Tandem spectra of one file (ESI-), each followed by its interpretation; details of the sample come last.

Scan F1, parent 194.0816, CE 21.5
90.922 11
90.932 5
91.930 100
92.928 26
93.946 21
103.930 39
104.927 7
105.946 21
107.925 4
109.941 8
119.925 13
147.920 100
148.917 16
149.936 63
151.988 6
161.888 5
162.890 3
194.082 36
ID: Likely inorganic or metal-containing ion. Estimated probability 0.80. The spectrum may be mixed. RT 1144 s.

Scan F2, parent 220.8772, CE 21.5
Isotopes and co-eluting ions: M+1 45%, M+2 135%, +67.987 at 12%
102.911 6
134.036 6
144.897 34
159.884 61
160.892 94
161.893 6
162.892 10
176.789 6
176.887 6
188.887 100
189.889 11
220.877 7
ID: Likely inorganic or metal-containing ion. Estimated probability 0.80. RT 1138 s.

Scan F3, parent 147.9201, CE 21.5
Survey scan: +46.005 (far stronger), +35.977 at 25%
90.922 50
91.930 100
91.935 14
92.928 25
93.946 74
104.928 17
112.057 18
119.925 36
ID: Likely inorganic or metal-containing ion. Estimated probability 0.80. RT 1143 s.

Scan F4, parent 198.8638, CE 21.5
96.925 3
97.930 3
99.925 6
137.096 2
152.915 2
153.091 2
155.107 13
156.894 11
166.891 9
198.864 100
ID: Likely inorganic or metal-containing ion. Estimated probability 0.80. RT 1140 s.

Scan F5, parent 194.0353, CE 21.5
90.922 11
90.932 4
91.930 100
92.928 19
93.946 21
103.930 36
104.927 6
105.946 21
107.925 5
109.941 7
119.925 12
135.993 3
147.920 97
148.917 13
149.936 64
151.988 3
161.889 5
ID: Likely inorganic or metal-containing ion. Estimated probability 0.80. The spectrum may be mixed. RT 1143 s.

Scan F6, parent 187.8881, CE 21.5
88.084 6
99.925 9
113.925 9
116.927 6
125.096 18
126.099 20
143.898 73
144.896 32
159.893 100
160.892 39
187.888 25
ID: Likely inorganic or metal-containing ion. Estimated probability 0.80. RT 1142 s.

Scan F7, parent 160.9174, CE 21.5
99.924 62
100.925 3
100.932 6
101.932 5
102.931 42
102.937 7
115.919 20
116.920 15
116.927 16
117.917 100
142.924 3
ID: Likely inorganic or metal-containing ion. Estimated probability 0.80. The spectrum may be mixed. RT 1144 s.

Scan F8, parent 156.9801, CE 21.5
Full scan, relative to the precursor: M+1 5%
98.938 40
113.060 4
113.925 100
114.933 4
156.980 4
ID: Likely inorganic or metal-containing ion. Estimated probability 0.80. RT 1141 s.

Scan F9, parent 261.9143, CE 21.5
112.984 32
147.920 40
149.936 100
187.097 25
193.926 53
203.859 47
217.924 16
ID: Likely inorganic or metal-containing ion. Estimated probability 0.80. RT 1138 s.

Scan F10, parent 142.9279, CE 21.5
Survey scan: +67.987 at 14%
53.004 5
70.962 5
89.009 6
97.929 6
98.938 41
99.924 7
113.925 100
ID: Likely inorganic or metal-containing ion. Estimated probability 0.80. RT 1146 s.

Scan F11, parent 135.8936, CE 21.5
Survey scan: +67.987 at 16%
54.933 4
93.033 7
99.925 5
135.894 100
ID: Likely inorganic or metal-containing ion. This scan alone may not settle the call. Estimated probability 0.78. RT 1140 s.

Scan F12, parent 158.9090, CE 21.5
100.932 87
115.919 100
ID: Likely inorganic or metal-containing ion. Estimated probability 0.80. The spectrum may be mixed. RT 1141 s.

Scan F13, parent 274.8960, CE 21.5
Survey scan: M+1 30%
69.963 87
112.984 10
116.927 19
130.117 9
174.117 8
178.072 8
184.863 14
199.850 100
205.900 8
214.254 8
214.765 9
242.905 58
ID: Likely inorganic or metal-containing ion. Estimated probability 0.80. RT 1138 s.

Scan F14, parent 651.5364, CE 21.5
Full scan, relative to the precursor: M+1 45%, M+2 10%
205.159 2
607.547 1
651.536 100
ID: C43H71O4-; most likely C43H72O4 as [M-H]-. No structure assigned. Estimated probability 0.82. RT 1139 s.
Peak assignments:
- 651.536 = precursor
- 607.547 = C42H71O2- loss of CO2
- 205.159 = C14H21O-

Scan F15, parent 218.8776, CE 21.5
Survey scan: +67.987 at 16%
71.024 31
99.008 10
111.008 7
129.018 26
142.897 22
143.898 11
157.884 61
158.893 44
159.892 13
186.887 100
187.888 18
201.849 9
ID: Likely inorganic or metal-containing ion. Estimated probability 0.80. RT 1140 s.

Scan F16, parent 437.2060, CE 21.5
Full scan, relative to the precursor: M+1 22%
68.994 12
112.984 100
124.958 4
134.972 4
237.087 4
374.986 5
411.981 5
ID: Best ion formula, uncertain: C23H30N2NaO5-. Another ion of the same compound would help confirm this. RT 1145 s.

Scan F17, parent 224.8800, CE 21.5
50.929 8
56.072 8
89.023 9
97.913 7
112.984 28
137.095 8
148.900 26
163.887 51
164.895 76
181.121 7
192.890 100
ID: Likely inorganic or metal-containing ion. Estimated probability 0.80. RT 1138 s.

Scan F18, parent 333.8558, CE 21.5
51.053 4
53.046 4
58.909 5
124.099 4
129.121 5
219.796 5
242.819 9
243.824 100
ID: Likely inorganic or metal-containing ion. Estimated probability 0.65. RT 1143 s.

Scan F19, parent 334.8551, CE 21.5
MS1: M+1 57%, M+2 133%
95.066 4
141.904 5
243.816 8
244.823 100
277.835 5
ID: Likely inorganic or metal-containing ion. Estimated probability 0.80. RT 1141 s.

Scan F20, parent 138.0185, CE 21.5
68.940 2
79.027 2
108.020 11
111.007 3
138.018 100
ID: Likely inorganic or metal-containing ion. This scan alone may not settle the call. Estimated probability 0.78. RT 1139 s.

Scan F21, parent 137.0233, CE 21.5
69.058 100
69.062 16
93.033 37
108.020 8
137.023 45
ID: Likely inorganic or metal-containing ion. This scan alone may not settle the call. Estimated probability 0.78. The spectrum may be mixed. RT 1138 s.

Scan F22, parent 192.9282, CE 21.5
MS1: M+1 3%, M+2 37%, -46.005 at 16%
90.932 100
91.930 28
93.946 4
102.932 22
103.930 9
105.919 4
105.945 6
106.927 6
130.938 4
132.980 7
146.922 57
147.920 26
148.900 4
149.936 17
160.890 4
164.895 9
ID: Likely inorganic or metal-containing ion. Estimated probability 0.80. RT 1141 s.

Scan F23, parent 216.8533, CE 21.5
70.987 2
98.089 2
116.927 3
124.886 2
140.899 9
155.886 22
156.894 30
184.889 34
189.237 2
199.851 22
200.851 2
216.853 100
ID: Likely inorganic or metal-containing ion. Estimated probability 0.80. The spectrum may be mixed. RT 1143 s.

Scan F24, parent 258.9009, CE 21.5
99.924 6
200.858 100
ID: Likely inorganic or metal-containing ion. This scan alone may not settle the call. Estimated probability 0.78. RT 1145 s.

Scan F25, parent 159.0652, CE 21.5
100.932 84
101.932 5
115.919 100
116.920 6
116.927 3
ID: Likely inorganic or metal-containing ion. Estimated probability 0.80. The spectrum may be mixed. RT 1140 s.

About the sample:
Organism: Solanum lycopersicum
MS platform: Thermo Q Exactive Plus Orbitrap
Run details: material: roots; treatment: hypoxia (48 h waterlogging); method: C30 reversed phase, negative mode; strain: Moneymaker; extract: isopropanol/chloroform/methanol lipid extraction
Project: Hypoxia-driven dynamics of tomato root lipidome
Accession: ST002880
